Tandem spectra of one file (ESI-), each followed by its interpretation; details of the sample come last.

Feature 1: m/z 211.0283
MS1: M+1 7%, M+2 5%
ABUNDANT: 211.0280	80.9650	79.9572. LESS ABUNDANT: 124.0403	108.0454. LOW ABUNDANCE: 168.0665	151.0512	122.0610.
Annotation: Tentative formulas, best first: C6H11O6S- (45% of fragment height). If right, neutral C6H12O6S, [M-H]-. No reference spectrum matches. tR 699 s. Collision energy 77.

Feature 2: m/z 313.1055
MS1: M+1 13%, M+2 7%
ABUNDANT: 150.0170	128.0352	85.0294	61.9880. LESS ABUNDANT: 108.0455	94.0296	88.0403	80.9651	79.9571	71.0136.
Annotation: Small ions: 128.0352 C5H6NO3-, 108.0455 C6H6NO-, 94.0296 C5H4NO-, 88.0403 C3H6NO2-, 85.0294 C4H5O2-, 71.0136 C3H3O2-. No formula scored well. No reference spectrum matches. tR 700 s. Collision energy 77.

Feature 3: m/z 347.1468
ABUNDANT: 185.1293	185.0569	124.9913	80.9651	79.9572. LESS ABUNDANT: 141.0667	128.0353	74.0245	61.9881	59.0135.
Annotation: Small ions: 141.0667 C6H9N2O2-, 128.0353 C5H6NO3-, 74.0245 C2H4NO2-, 59.0135 C2H3O2-. No formula scored well. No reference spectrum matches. The spectrum may be mixed. tR 700 s. Collision energy 77.

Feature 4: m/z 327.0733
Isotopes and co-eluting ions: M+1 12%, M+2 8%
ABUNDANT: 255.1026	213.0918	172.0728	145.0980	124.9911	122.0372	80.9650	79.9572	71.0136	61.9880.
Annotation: Small ions: 172.0728 C6H10N3O3-, 145.0980 C6H13N2O2-, 71.0136 C3H3O2-. No formula scored well. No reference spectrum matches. tR 700 s. Collision energy 77.

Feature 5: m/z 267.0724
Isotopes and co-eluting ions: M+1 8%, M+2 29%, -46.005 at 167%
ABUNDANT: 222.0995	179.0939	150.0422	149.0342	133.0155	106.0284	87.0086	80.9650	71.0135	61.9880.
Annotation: Ion formula probably C9H15O9-. tR 703 s. Collision energy 77.

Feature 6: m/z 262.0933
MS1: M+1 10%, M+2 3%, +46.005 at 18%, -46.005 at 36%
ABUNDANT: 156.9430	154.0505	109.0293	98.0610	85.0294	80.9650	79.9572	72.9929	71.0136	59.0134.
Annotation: Mass differences fit C8H13NO5 to 59.0134. Small ions: 154.0505 C7H8NO3-, 109.0293 C6H5O2-, 98.0610 C5H8NO-, 85.0294 C4H5O2-, 72.9929 C2HO3-, 71.0136 C3H3O2-, 59.0134 C2H3O2-. No formula scored well. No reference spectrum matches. tR 703 s. Collision energy 77.

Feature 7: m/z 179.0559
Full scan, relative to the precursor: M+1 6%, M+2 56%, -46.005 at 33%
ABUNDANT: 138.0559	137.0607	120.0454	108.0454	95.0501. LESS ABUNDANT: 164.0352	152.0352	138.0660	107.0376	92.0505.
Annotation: Ion formula probably C6H11O6-. Some main peaks are unassigned, so the spectrum may be mixed. tR 705 s. Collision energy 77.

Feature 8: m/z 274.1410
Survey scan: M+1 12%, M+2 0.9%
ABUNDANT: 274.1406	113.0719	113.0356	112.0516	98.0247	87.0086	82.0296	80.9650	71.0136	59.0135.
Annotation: Tentative formulas, best first: C11H20N3O5- (90% of fragment height). If right, neutral C11H21N3O5, [M-H]-. Under C11H20N3O5-: peaks explained: 113.0719 C5H9N2O-, 113.0356 C4H5N2O2-, 112.0516 C4H6N3O-, 98.0247 C4H4NO2-, 87.0086 C3H3O3-, 82.0296 C4H4NO-, 71.0136 C3H3O2-, 59.0135 C2H3O2-. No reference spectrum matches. tR 706 s. Collision energy 77.

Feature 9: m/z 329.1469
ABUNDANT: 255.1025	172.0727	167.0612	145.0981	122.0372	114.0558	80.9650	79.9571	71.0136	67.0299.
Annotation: Small ions: 172.0727 C6H10N3O3-, 145.0981 C6H13N2O2-, 114.0558 C5H8NO2-, 71.0136 C3H3O2-, 67.0299 C3H3N2-. No formula scored well. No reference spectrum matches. The spectrum may be mixed. tR 707 s. Collision energy 77.

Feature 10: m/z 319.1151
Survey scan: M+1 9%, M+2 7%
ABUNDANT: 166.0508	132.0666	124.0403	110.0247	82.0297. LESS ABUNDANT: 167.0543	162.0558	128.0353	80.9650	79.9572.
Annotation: Ion formula probably C12H19N2O8-. Another ion of the same compound would help confirm this. tR 707 s. Collision energy 77.
Annotated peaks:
- 166.0508 C8H8NO3- (loss of C4H11NO5)
- 162.0558 C9H8NO2- (loss of C3H11NO6)
- 132.0666 C5H10NO3- (loss of C7H9NO5)
- 128.0353 C5H6NO3- (loss of C7H13NO5)
- 124.0403 C6H6NO2- (loss of C6H13NO6)
- 110.0247 C5H4NO2-
- 82.0297 C4H4NO-

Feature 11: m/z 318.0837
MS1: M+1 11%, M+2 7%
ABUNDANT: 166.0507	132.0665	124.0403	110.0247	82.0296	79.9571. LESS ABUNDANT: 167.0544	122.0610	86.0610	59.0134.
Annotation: Tentative formulas, best first: C13H20NO4S2- (93% of fragment height). If right, neutral C13H21NO4S2, [M-H]-. Under C13H20NO4S2-: fragment formulas: 166.0507 C8H8NO3-, 132.0665 C5H10NO3-, 124.0403 C6H6NO2-, 122.0610 C7H8NO-, 110.0247 C5H4NO2-, 86.0610 C4H8NO-, 82.0296 C4H4NO-, 59.0134 C2H3O2-. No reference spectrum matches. tR 711 s. Collision energy 77.

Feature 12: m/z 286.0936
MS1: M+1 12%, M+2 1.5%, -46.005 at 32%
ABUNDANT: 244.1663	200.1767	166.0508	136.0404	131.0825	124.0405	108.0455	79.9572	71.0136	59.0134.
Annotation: Ion formula probably C12H16NO7-. tR 713 s. Collision energy 77.
Annotated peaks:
- 166.0508 C8H8NO3- (loss of C4H8O4)
- 136.0404 C7H6NO2- (loss of C5H10O5)
- 124.0405 C6H6NO2- (loss of C6H10O5)
- 108.0455 C6H6NO- (loss of C6H10O6)
- 71.0136 C3H3O2-
- 59.0134 C2H3O2-

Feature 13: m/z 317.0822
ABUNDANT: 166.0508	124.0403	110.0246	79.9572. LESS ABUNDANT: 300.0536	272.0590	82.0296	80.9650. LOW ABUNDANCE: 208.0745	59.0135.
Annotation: Small ions: 124.0403 C6H6NO2-, 110.0246 C5H4NO2-, 82.0296 C4H4NO-. No formula scored well. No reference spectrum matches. tR 714 s. Collision energy 77.

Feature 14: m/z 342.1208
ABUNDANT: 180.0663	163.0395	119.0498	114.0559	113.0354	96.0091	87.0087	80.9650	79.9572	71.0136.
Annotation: Small ions: 114.0559 C5H8NO2-, 113.0354 C4H5N2O2-, 96.0091 C4H2NO2-, 87.0087 C3H3O3-, 71.0136 C3H3O2-. No formula scored well. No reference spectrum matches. The spectrum may be mixed. tR 714 s. Collision energy 77.

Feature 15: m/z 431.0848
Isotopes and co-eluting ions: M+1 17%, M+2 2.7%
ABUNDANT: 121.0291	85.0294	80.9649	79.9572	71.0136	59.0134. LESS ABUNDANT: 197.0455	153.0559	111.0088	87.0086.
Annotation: Small ions: 153.0559 C8H9O3-, 111.0088 C5H3O3-, 87.0086 C3H3O3-, 85.0294 C4H5O2-, 71.0136 C3H3O2-, 59.0134 C2H3O2-. Tentative formulas, best first: C19H19N4O4S2- (100% of fragment height). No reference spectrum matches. tR 715 s. Collision energy 77.

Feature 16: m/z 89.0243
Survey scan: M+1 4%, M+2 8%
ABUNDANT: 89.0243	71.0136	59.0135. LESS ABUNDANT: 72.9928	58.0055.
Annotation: [M-H]- of C3H6O3; probably Glyceraldehyde, O=CC(O)CO or a near isomer. Likely class: Organooxygen compounds. tR 716 s. Collision energy 77.
Annotated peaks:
- 89.0243 C3H5O3- (precursor)
- 72.9928 C2HO3- (loss of CH4)
- 71.0136 C3H3O2- (loss of H2O)
- 59.0135 C2H3O2- (loss of CH2O)
Ranked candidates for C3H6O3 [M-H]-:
- Glyceraldehyde, O=CC(O)CO, p=30%
- 1,1-dihydroxypropan-2-one, CC(=O)C(O)O, p=4%
- other, p=66%

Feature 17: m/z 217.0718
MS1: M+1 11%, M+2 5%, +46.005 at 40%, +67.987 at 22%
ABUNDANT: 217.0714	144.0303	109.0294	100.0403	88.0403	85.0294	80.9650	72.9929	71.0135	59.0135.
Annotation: Composition C9H13O6-; not identified further. tR 717 s. Collision energy 77.

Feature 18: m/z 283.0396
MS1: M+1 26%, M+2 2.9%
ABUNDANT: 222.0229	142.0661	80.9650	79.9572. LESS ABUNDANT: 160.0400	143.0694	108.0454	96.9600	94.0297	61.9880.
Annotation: Tentative formulas, best first: C11H11N2O5S- (89% of fragment height). Under C11H11N2O5S-: fragment formulas: 222.0229 C10H8NO3S-, 160.0400 C9H6NO2-, 142.0661 C10H8N-, 108.0454 C6H6NO-, 96.9600 HO4S-, 94.0297 C5H4NO-, 80.9650 HO3S-. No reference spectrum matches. tR 717 s. Collision energy 77.

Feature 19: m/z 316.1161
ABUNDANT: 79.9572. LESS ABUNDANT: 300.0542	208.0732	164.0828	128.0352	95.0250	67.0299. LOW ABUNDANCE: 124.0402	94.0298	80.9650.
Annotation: Small ions: 128.0352 C5H6NO3-, 95.0250 C4H3N2O-, 67.0299 C3H3N2-. No formula scored well. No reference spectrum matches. The spectrum may be mixed. tR 718 s. Collision energy 77.

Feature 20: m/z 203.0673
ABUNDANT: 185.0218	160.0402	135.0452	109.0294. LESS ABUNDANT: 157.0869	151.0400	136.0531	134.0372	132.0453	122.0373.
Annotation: Ion formula probably C7H11N2O5-. This spectrum alone may not be enough to confirm it. Some main peaks are unassigned, so the spectrum may be mixed. The spectrum may be mixed. tR 720 s. Collision energy 77.

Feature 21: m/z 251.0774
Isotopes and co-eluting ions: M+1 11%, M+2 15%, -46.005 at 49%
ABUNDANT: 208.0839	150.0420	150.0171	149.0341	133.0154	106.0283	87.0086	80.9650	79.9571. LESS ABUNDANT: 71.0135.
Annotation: Ion formula probably C9H15O8-. tR 720 s. Collision energy 77.

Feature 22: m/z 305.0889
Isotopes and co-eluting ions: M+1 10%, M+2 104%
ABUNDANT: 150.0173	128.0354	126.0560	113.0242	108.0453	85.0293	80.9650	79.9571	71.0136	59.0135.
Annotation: Small ions: 128.0354 C5H6NO3-, 126.0560 C6H8NO2-, 113.0242 C5H5O3-, 108.0453 C6H6NO-, 85.0293 C4H5O2-, 71.0136 C3H3O2-, 59.0135 C2H3O2-. No formula scored well. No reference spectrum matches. tR 721 s. Collision energy 77.

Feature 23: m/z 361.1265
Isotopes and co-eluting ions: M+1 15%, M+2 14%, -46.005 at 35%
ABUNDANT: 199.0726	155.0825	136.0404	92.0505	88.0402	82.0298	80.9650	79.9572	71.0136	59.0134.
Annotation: Mass differences fit C6H10O5 to 199.0726. Small ions: 155.0825 C7H11N2O2-, 92.0505 C6H6N-, 88.0402 C3H6NO2-, 82.0298 C4H4NO-, 71.0136 C3H3O2-, 59.0134 C2H3O2-. Tentative formulas, best first: C15H25N2O4S2- (96% of fragment height). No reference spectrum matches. tR 721 s. Collision energy 77.

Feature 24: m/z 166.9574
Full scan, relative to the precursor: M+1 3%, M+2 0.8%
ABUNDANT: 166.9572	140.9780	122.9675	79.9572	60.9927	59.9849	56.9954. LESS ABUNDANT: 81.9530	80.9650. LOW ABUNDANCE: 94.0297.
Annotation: Reads as inorganic or metal-containing ion. tR 723 s. Collision energy 77.

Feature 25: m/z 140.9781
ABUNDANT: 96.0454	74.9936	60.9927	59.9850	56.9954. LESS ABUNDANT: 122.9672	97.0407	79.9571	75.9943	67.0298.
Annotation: No formula scored well. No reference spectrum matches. tR 723 s. Collision energy 77.

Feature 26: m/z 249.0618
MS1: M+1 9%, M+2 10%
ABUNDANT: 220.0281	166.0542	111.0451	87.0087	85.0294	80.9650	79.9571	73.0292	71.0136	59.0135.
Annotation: Mass differences fit C6H10O5 to 87.0087, C6H8O6 to 73.0292. Small ions: 111.0451 C6H7O2-, 87.0087 C3H3O3-, 85.0294 C4H5O2-, 73.0292 C3H5O2-, 71.0136 C3H3O2-, 59.0135 C2H3O2-. Tentative formulas, best first: C10H17O3S2- (79% of fragment height). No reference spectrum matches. tR 724 s. Collision energy 77.

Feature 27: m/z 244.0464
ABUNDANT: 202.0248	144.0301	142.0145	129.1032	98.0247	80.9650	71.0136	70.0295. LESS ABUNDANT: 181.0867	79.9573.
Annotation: Ion formula probably C9H10NO7-. The spectrum may be mixed. tR 724 s. Collision energy 77.
Annotated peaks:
- 144.0301 C5H6NO4- (loss of C4H4O3)
- 142.0145 C5H4NO4- (loss of C4H6O3)
- 98.0247 C4H4NO2- (loss of C5H6O5)
- 71.0136 C3H3O2- (loss of C6H7NO5)
- 70.0295 C3H4NO- (loss of C6H6O6)
Ranked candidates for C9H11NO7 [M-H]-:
- Minimycin, O=c1[nH]c(=O)c(C2OC(CO)C(O)C2O)co1, p=18%
- C=C(CC(=O)O)C(=O)NC=C(CC(=O)O)OO, p=7%
- C=C(CC(=O)NC=C(CC(=O)O)OO)C(=O)O, p=5%
- other, p=70%

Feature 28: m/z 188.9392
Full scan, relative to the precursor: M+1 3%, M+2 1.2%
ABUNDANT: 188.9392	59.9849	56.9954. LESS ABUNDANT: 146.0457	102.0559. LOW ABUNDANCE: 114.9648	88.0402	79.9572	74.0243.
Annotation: No formula scored well. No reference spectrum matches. tR 726 s. Collision energy 77.

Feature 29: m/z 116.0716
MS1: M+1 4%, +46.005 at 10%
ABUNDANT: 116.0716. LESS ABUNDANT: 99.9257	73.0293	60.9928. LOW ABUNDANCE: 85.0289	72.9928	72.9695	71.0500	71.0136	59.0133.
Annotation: Likely formula C5H11NO2 ([M-H]-, ion C5H10NO2-). tR 727 s. Collision energy 77.

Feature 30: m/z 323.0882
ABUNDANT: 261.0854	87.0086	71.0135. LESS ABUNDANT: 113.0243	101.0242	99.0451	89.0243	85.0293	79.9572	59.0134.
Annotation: Tentative formulas, best first: C14H15N2O7- (83% of fragment height). If right, neutral C14H16N2O7, [M-H]-. Under C14H15N2O7-: fragments: 113.0243 C5H5O3-, 101.0242 C4H5O3-, 99.0451 C5H7O2-, 89.0243 C3H5O3-, 87.0086 C3H3O3-, 85.0293 C4H5O2-, 71.0135 C3H3O2-, 59.0134 C2H3O2-. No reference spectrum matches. The spectrum may be mixed. tR 728 s. Collision energy 77.

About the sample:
Organism listed for the study: Mus musculus
Acquired on: Thermo Q Exactive Orbitrap
Sample: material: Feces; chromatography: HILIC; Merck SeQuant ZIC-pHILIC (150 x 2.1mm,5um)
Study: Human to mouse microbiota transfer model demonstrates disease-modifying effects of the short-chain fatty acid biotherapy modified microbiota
